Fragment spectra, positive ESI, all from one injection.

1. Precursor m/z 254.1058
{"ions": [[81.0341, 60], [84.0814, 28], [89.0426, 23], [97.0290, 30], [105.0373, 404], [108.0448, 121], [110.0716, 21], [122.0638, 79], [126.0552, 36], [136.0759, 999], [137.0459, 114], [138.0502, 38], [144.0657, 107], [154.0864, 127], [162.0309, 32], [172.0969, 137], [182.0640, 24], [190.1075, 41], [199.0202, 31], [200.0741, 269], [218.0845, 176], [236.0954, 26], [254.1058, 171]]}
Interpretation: Losses from the precursor: 2 H2O to 218.0845, 3 H2O to 200.0741. Candidate ion formulas, none certain: C9H20NO5S+, score 0.86. If right, neutral C9H19NO5S, [M+H]+. Under C9H20NO5S+: main product ions: 218.0845 C9H16NO3S+, 200.0741 C9H14NO2S+, 190.1075 C8H16NO4+, 172.0969 C8H14NO3+, 154.0864 C8H12NO2+, 144.0657 C6H10NO3+, 136.0759 C8H10NO+, 122.0638 C4H12NOS+, 108.0448 C6H6NO+, 105.0373 C4H9OS+, 81.0341 C5H5O+. RT 0.3 min.

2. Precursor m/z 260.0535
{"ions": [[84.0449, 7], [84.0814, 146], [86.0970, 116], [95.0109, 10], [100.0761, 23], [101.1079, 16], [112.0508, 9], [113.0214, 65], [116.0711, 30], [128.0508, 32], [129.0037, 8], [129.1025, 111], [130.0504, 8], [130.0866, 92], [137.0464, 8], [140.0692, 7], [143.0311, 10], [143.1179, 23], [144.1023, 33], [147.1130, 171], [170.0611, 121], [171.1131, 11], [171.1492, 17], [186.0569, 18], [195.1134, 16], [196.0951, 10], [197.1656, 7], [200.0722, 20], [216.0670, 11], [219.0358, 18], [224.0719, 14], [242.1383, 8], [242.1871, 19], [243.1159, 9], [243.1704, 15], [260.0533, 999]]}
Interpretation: Best ion formula, uncertain: C8H15KNO6+. This ion alone may not settle the call. RT 0.3 min.

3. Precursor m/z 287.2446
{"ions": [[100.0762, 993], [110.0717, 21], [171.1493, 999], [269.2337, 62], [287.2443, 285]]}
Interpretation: Likely N1,N12-Diacetylspermine, CC(=O)NCCCNCCCCNCCCNC(C)=O (C14H30N4O2, [M+H]+). Class: Carboximidic acids and derivatives. Confidence 0.73. RT 0.3 min.
Structure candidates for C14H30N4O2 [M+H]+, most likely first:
- N1,N12-Diacetylspermine, CC(=O)NCCCNCCCCNCCCNC(C)=O: 73%
- something else: 27%
Peaks:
- 100.0762 C5H10NO+ (*CCCNC(C)=O)
- 171.1493 C9H19N2O+ (*CCCCNCCCNC(C)=O)
- 269.2337 C14H29N4O+ (loss of H2O)
- 287.2443 precursor

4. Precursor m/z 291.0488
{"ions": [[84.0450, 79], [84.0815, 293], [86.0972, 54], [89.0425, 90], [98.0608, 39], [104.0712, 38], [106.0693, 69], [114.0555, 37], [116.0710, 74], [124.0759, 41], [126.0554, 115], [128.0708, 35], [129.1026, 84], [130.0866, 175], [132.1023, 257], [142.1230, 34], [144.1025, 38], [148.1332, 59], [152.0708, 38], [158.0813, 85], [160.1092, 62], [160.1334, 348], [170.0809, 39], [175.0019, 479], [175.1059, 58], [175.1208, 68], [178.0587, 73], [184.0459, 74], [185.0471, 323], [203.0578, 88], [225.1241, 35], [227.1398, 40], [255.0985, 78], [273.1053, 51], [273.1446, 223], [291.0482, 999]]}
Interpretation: Ion formula C10H12KN4O4+; adduct and structure open. This ion alone may not settle the call. RT 0.3 min.

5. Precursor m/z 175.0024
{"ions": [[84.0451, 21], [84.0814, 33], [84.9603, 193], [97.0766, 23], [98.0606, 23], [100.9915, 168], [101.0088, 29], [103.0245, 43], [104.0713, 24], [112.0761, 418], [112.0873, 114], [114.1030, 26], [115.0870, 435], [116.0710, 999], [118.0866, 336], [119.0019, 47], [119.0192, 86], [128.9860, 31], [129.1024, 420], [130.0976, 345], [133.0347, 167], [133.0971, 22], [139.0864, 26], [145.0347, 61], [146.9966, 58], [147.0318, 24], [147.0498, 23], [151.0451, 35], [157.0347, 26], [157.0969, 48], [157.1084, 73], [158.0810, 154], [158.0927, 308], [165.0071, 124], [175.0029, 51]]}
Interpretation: Not annotated. RT 0.4 min.

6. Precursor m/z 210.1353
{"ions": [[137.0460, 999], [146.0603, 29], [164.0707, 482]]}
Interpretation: Best ion formula, uncertain: C9H16N5O+. Confidence 0.60. RT 0.4 min.
Peaks:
- 137.0460 C5H5N4O+ (loss of C4H11N)

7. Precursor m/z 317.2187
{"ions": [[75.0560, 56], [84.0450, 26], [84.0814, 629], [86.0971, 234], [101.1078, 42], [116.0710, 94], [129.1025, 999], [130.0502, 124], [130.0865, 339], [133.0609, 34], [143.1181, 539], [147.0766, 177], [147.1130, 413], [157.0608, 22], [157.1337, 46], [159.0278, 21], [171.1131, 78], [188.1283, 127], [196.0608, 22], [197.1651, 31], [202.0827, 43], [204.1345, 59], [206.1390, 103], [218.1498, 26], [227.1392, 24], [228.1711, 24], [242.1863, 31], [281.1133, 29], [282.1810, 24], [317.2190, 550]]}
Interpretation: Tentatively glycylisoleucyllysine, CCC(C)C(NC(=O)CN)C(=O)NC(CCCCN)C(=O)O or a related isomer (C14H28N4O4, [M+H]+). Confidence 0.51. RT 0.4 min.
Structure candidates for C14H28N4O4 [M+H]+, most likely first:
- glycylisoleucyllysine, CCC(C)C(NC(=O)CN)C(=O)NC(CCCCN)C(=O)O: 9%
- glycylleucyllysine, CC(C)CC(NC(=O)CN)C(=O)NC(CCCCN)C(=O)O: 4%
- something else: 87%
Peaks:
- 75.0560 C2H7N2O+
- 84.0814 C5H10N+
- 86.0971 C5H12N+
- 101.1078 C5H13N2+
- 116.0710 C5H10NO2+
- 129.1025 C6H13N2O+
- 130.0502 C5H8NO3+
- 130.0865 C6H12NO2+
- 143.1181 C7H15N2O+
- 147.0766 C5H11N2O3+
- 147.1130 C6H15N2O2+
- 157.1337 C8H17N2O+
- 171.1131 C8H15N2O2+
- 188.1283 C9H18NO3+
- 202.0827 C7H12N3O4+
- 204.1345 C8H18N3O3+
- 206.1390 C9H20NO4+
- 317.2190 precursor

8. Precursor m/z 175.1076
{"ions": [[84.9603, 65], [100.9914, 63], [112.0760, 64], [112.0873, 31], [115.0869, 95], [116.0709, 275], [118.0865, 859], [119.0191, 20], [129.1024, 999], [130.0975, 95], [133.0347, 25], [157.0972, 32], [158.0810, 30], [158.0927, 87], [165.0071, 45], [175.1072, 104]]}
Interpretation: Tentatively Gly-Val, CC(C)C(NC(=O)CN)C(=O)O or a related isomer (C7H14N2O3, [M+H]+). Class: Carboxylic acids and derivatives. Confidence 0.59. RT 0.4 min.
Structure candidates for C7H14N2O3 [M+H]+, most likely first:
- Gly-Val, CC(C)C(NC(=O)CN)C(=O)O: 59%
- something else: 41%
Peaks:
- 112.0760 C6H10NO+ (loss of CH5NO2)
- 115.0869 C5H11N2O+ (loss of C2H4O2)
- 116.0709 C5H10NO2+ (loss of C2H5NO)
- 118.0865 C5H12NO2+ (loss of C2H3NO)
- 129.1024 C6H13N2O+ (loss of CH2O2)
- 175.1072 precursor

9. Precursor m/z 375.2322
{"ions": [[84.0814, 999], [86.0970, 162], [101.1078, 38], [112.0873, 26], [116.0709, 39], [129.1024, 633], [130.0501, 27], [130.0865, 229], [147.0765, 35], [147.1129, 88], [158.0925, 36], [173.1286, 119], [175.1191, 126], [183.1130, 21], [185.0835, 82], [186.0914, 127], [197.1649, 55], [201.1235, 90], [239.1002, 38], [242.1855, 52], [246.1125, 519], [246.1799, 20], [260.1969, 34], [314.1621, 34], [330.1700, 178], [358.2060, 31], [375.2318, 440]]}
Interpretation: By mass alone: 147.1129 C6H15N2O2+, 130.0865 C6H12NO2+, 129.1024 C6H13N2O+, 86.0970 C5H12N+, 84.0814 C5H10N+. Commonly read as 86.0970 (leucine or isoleucine immonium), 84.0814 (lysine or pipecolate immonium), though other structures fit. RT 0.4 min.

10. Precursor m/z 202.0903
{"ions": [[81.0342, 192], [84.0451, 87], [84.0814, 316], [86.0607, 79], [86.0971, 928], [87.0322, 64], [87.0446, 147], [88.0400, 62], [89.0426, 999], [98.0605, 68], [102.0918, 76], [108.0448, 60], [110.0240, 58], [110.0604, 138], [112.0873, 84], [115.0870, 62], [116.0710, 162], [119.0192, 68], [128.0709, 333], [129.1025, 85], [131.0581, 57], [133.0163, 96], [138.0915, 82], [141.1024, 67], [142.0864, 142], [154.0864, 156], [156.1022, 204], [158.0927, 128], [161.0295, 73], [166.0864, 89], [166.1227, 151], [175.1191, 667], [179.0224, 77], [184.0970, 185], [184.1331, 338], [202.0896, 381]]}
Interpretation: Best ion formula, uncertain: C9H16NO2S+. May be an in-source fragment. Confidence 0.51. RT 0.4 min.
Peaks:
- 81.0342 C5H5O+
- 84.0451 C4H6NO+
- 84.0814 C5H10N+
- 86.0607 C4H8NO+
- 86.0971 C5H12N+
- 87.0446 C4H7O2+
- 88.0400 C3H6NO2+
- 89.0426 C4H9S+
- 98.0605 C5H8NO+
- 102.0918 C5H12NO+ (loss of C4H4OS)
- 108.0448 C6H6NO+ (loss of C3H10OS)
- 110.0240 C5H4NO2+ (loss of C4H12S)
- 110.0604 C6H8NO+ (loss of C3H8OS)
- 116.0710 C5H10NO2+ (loss of C4H6S)
- 128.0709 C6H10NO2+ (loss of C3H6S)
- 138.0915 C8H12NO+ (loss of CH4OS)
- 142.0864 C7H12NO2+ (loss of C2H4S)
- 154.0864 C8H12NO2+ (loss of CH4S)
- 156.1022 C8H14NO2+ (loss of CH2S)
- 166.0864 C9H12NO2+ (loss of H4S)
- 202.0896 precursor

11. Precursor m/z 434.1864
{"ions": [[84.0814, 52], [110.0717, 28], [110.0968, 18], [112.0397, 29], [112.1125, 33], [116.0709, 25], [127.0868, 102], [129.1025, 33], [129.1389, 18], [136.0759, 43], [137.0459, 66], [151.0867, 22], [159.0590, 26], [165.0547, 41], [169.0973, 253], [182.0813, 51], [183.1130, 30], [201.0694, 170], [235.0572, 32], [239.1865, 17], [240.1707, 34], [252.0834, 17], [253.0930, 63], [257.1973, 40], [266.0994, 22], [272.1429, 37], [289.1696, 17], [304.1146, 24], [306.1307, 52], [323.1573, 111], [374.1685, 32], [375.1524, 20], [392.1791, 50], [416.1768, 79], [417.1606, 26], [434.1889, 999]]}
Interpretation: Likely formula C17H31N5O4S2 ([M+H]+, ion C17H32N5O4S2+). Class: Carboxylic acids and derivatives. Confidence 0.83. RT 0.4 min.
Peaks:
- 84.0814 C5H10N+
- 110.0717 C5H8N3+
- 110.0968 C7H12N+
- 112.0397 C5H6NO2+
- 112.1125 C7H14N+
- 116.0709 C5H10NO2+
- 127.0868 C6H11N2O+
- 129.1025 C6H13N2O+
- 129.1389 C7H17N2+
- 136.0759 C8H10NO+
- 151.0867 C8H11N2O+
- 159.0590 C6H11N2OS+
- 165.0547 C9H9O3+
- 169.0973 C8H13N2O2+
- 182.0813 C9H12NO3+
- 183.1130 C9H15N2O2+
- 239.1865 C12H23N4O+
- 240.1707 C12H22N3O2+
- 252.0834 C8H18N3O2S2+
- 257.1973 C12H25N4O2+
- 266.0994 C9H20N3O2S2+
- 272.1429 C12H22N3O2S+
- 289.1696 C12H25N4O2S+
- 304.1146 C12H22N3O2S2+
- 306.1307 C12H24N3O2S2+
- 323.1573 C12H27N4O2S2+
- 374.1685 C15H28N5O2S2+ (loss of C2H4O2)
- 375.1524 C15H27N4O3S2+ (loss of C2H5NO)
- 392.1791 C15H30N5O3S2+ (loss of C2H2O)
- 434.1889 precursor

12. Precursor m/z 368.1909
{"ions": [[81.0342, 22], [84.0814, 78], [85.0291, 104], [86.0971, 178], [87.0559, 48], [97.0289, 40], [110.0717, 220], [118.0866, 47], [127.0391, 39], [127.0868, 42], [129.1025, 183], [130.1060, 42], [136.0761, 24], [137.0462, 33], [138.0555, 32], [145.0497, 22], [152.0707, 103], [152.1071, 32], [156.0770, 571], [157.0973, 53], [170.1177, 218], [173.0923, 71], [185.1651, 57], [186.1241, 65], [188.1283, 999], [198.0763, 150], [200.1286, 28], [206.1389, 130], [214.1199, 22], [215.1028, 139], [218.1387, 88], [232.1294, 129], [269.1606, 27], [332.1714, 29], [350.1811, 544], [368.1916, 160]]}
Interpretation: Losses from the precursor: H2O to 350.1811, C6H10O5 to 206.1389, C6H12O6 to 188.1283. By mass alone: 173.0923 C7H13N2O3+, 156.0770 C6H10N3O2+, 129.1025 C6H13N2O+, 86.0971 C5H12N+, 85.0291 C4H5O2+, 84.0814 C5H10N+. Commonly read as 86.0971 (leucine or isoleucine immonium), though other structures fit. Candidate ion formulas, none certain: C14H27N5NaO5+, score 0.16. RT 0.4 min.

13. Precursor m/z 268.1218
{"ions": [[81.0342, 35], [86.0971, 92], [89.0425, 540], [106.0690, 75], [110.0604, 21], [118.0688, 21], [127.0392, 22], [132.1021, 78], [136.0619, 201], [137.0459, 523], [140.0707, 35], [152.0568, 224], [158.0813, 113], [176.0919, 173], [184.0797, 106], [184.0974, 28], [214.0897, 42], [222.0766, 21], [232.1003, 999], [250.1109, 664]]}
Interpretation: Likely formula C10H21NO5S ([M+H]+, ion C10H22NO5S+). Confidence 0.86. RT 0.4 min.
Structure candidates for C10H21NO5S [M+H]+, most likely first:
- CSCCCNC(C=O)C(O)C(O)C(O)CO: 32%
- CSCCCNCC(=O)C(O)C(O)C(O)CO (in silico): 12%
- something else: 56%
Peaks:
- 86.0971 C5H12N+
- 89.0425 C4H9S+
- 106.0690 C4H12NS+
- 132.1021 C6H14NO2+
- 158.0813 C7H12NO3+
- 176.0919 C7H14NO4+ (loss of C3H8OS)
- 184.0797 C9H14NOS+ (loss of CH8O4)
- 214.0897 C10H16NO2S+ (loss of 3 H2O)
- 232.1003 C10H18NO3S+ (loss of 2 H2O)
- 250.1109 C10H20NO4S+ (loss of H2O)

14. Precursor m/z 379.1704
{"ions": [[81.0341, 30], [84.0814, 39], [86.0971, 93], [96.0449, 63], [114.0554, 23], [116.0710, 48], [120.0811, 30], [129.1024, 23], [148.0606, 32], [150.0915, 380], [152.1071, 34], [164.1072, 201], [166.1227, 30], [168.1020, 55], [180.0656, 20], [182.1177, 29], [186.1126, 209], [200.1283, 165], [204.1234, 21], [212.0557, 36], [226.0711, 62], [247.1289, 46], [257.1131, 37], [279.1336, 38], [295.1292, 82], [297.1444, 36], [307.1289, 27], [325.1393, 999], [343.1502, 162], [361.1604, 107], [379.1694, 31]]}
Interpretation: Likely formula C15H26N2O9 ([M+H]+, ion C15H27N2O9+). This scan alone may not settle the call. Confidence 0.72. RT 0.4 min.
Structure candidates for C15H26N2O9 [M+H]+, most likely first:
- CC(C)C(NCC1(O)OCC(O)C1O)C(=O)NC(CCC(=O)O)C(=O)O (in silico): 12%
- something else: 88%
Peaks:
- 86.0971 C5H12N+
- 96.0449 C5H6NO+
- 116.0710 C5H10NO2+
- 150.0915 C9H12NO+
- 164.1072 C10H14NO+
- 168.1020 C9H14NO2+
- 186.1126 C9H16NO3+
- 200.1283 C10H18NO3+
- 247.1289 C10H19N2O5+
- 295.1292 C14H19N2O5+ (loss of CH8O4)
- 325.1393 C15H21N2O6+ (loss of 3 H2O)
- 343.1502 C15H23N2O7+ (loss of 2 H2O)
- 361.1604 C15H25N2O8+ (loss of H2O)
- 379.1694 precursor

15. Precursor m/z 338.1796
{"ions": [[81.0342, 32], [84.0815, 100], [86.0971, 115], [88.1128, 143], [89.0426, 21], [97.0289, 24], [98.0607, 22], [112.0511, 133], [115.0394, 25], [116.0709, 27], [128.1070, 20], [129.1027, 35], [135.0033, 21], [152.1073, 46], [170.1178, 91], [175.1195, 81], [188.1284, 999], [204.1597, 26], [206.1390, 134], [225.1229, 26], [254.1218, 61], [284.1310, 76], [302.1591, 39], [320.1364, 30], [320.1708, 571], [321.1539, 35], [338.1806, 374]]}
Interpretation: Likely formula C14H27NO8 ([M+H]+, ion C14H28NO8+). Confidence 0.84. RT 0.4 min.
Peaks:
- 84.0815 C5H10N+
- 86.0971 C5H12N+
- 88.1128 C5H14N+
- 152.1073 C9H14NO+
- 170.1178 C9H16NO2+
- 188.1284 C9H18NO3+
- 206.1390 C9H20NO4+
- 320.1708 C14H26NO7+ (loss of H2O)
- 338.1806 precursor

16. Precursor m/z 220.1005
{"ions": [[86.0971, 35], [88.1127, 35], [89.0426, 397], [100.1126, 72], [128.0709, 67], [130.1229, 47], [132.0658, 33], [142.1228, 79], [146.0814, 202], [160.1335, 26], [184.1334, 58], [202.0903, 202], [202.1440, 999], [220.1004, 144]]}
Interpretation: Likely formula C9H17NO3S ([M+H]+, ion C9H18NO3S+). RT 0.4 min.

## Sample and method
Sample origin: Mus musculus
Instrument: Q Exactive
Preparation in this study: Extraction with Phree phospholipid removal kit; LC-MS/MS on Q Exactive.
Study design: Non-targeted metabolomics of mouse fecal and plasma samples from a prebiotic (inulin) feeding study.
Sample: extract: Phree phospholipid removal kit; treatment: inulin prebiotic; material: feces
Data set: Plasma and Fecal Samples
Tags: metabolomics, plasma
